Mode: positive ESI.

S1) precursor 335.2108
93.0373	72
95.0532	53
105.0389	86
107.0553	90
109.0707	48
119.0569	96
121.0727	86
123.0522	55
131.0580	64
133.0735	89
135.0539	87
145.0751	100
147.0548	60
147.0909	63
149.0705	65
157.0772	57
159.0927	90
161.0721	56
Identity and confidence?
Unassigned. Retention 273 s.

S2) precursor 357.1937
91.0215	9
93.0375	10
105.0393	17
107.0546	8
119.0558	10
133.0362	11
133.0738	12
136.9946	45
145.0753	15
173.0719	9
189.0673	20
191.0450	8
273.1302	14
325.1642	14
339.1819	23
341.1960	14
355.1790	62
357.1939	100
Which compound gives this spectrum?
Ion formula probably C19H25N4O3+. Another ion of the same compound would help confirm this. Retention 273 s.

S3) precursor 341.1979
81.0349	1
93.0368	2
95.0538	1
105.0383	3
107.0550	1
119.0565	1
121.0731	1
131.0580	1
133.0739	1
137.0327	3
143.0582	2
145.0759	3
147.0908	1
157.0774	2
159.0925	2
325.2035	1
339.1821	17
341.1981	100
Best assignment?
Low-mass fragments fit 145.0759 C9H9N2+. Candidate ion formulas, none certain: C19H25N4O2+ 0.21. Retention 275 s.

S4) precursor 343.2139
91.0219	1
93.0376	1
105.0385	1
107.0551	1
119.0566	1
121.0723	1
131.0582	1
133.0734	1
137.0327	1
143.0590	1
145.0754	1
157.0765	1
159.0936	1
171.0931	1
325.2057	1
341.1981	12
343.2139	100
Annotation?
Low-mass fragments fit 157.0765 C10H9N2+. Candidate ion formulas, none certain: C19H27N4O2+ 0.24. Retention 276 s.

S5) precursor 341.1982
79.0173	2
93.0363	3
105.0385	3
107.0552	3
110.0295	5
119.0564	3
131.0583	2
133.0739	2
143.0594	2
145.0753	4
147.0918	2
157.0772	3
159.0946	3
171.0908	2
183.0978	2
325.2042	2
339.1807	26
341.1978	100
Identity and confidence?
Ion formula probably C18H29O6+. Possibly formed in the source. Retention 280 s.

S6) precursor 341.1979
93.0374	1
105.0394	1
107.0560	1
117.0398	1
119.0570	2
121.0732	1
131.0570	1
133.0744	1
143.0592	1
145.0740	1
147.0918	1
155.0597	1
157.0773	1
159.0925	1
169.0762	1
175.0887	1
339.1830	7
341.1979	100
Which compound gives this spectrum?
Ion formula probably C18H29O6+. Possibly formed in the source. Retention 283 s.

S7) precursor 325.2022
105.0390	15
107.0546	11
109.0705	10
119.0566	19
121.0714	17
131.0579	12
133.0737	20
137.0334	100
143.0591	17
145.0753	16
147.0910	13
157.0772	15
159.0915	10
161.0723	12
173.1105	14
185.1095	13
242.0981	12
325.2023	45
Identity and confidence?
Not annotated. Retention 283 s.

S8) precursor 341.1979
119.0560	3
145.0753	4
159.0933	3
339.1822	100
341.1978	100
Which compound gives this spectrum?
Ion formula probably C18H29O6+. Possibly formed in the source. Retention 286 s.

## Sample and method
Species: Sarcophyton glaucum
Mass spectrometer: maXis
Material: soft coral tissue, dried
Extract: dichloromethane-methanol (1:1)
Latitude and longitude as deposited: 7.27 N, 134.53 E
Method: C18 reverse phase, ESI positive, maXis
Genotype: clade F
Study: Sarcophyton coral samples from Palau
Keywords: coral
Accession: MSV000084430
